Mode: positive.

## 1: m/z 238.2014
87.0440 [8%] C4H7O2+ / 89.0598 [6%] C4H9O2+ / 99.0805 [4%] / 117.0911 [92%] C6H13O2+ / 131.0703 [6%] / 135.0647 [3%] / 135.1014 [6%] C6H15O3+ / 175.1330 [10%] C9H19O3+ (C2H9NO lost) / 178.0855 [3%] / 193.1436 [100%] C9H21O4+ (C2H7N lost) /
220.1341 [5%] / 238.2014 [8%] C11H28NO4+ (precursor)
Interpretation: Tentative composition C11H28NO4+. Likely class: Organooxygen compounds. Retention time: 3.4 min.
Candidates for C11H24O4 [M+NH4]+, with the chance of each: 1-[1-(1-ethoxypropan-2-yloxy)propan-2-yloxy]propan-2-ol, CCOCC(C)OCC(C)OCC(C)O (0.12); 3-[3-(3-ethoxypropoxy)propoxy]propan-1-ol, CCOCCCOCCCOCCCO (0.05); not listed (0.83)

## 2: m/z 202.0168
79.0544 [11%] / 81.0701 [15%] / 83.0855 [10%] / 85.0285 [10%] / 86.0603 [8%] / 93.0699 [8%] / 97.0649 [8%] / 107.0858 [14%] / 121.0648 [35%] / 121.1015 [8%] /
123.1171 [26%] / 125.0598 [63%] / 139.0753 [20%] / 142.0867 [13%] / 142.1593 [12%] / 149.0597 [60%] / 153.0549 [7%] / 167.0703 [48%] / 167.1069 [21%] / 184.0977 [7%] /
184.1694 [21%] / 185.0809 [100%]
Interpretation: By mass alone: 85.0285 C4H5O2+, 79.0544 C6H7+. No formula scored well. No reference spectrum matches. Retention time: 2.6 min.

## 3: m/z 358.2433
87.0443 [60%] C4H7O2+ / 89.0599 [81%] C4H9O2+ / 103.0391 [100%] C4H7O3+ / 103.0753 [4%] C5H11O2+ / 121.0861 [4%] / 129.0547 [10%] C6H9O3+ / 131.0704 [19%] C6H11O3+ / 133.0861 [66%] / 147.0653 [14%] C6H11O4+ / 163.0966 [4%] C7H15O4+ /
175.0967 [18%] C8H15O4+ / 177.1124 [12%] C8H17O4+ / 191.0916 [7%] C8H15O5+ / 195.1227 [7%] C8H19O5+ / 207.1229 [7%] / 219.1231 [6%] / 235.1179 [8%] / 239.1492 [9%] C10H23O6+ / 295.1757 [4%] / 323.1705 [6%] /
327.2011 [3%] / 341.1810 [24%]
Interpretation: Tentative composition C15H36NO8+. Retention time: 3.0 min.

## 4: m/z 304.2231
111.0441 [4%] / 114.0915 [100%] C6H12NO+ / 128.0707 [12%] C6H10NO2+ / 214.1438 [5%] C11H20NO3+ (C3H10N2O lost) / 224.1285 [5%] / 242.1388 [25%] / 259.1655 [33%] C12H23N2O4+ (C2H7N lost)
Interpretation: Tentative composition C14H30N3O4+. Retention time: 2.9 min.

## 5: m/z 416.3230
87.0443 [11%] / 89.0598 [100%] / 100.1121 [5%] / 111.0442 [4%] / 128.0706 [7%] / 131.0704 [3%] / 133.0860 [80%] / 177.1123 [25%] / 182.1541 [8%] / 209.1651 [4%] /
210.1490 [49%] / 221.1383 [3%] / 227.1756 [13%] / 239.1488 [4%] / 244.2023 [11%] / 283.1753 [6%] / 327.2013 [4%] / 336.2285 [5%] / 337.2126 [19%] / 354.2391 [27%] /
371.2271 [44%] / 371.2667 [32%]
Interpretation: By mass alone: 128.0706 C6H10NO2+, 89.0598 C4H9O2+, 87.0443 C4H7O2+. No formula scored well. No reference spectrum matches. Retention time: 3.3 min.

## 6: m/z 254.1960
87.0442 [53%] C4H7O2+ / 89.0599 [44%] C4H9O2+ / 103.0753 [8%] C5H11O2+ / 117.0546 [5%] C5H9O3+ / 133.0861 [12%] / 151.0967 [100%] C6H15O4+ / 175.0966 [41%] / 209.1385 [14%] C9H21O5+ (C2H7N lost)
Interpretation: C11H28NO5+; most likely C11H24O5 as [M+NH4]+. No structure assigned. Likely class: Organooxygen compounds. Retention time: 2.7 min.

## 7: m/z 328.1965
87.0442 [10%] C4H7O2+ / 89.0598 [90%] C4H9O2+ (*CCOCCO) / 133.0860 [69%] / 177.1123 [22%] C8H17O4+ (*CCOCCOCCOCCO) / 195.1227 [6%] C8H19O5+ / 239.1491 [5%] C10H23O6+ (C3H7NO2 lost) / 283.1754 [100%] C12H27O7+ (CH3NO lost)
Interpretation: Likely O=COCCOCCOCCOCCOCCOCCO (C13H26O8, [M+NH4]+). Retention time: 2.7 min.
Candidates for C13H26O8 [M+NH4]+, with the chance of each: O=COCCOCCOCCOCCOCCOCCO (0.73); not listed (0.27)

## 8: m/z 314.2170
87.0442 [44%] C4H7O2+ / 89.0598 [79%] C4H9O2+ / 103.0391 [100%] C4H7O3+ / 103.0754 [6%] C5H11O2+ / 129.0546 [3%] / 131.0704 [28%] C6H11O3+ / 133.0860 [40%] / 147.0652 [11%] C6H11O4+ / 151.0966 [11%] C6H15O4+ / 163.0966 [11%] C7H15O4+ /
175.0967 [21%] / 177.1123 [17%] / 191.0915 [8%] / 195.1229 [7%] C8H19O5+ / 219.1227 [3%] / 251.1490 [8%] C11H23O6+ (C2H9NO lost) / 269.1595 [6%] C11H25O7+ (C2H7N lost) / 279.1443 [9%] / 283.1756 [7%] C12H27O7+ (CH5N lost) / 297.1548 [32%]
Interpretation: Tentative composition C13H32NO7+. Retention time: 2.7 min.

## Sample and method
Source given for the study: Ocean Environmental Samples
Instrument: Q Exactive
Method: Q Exactive
Dataset: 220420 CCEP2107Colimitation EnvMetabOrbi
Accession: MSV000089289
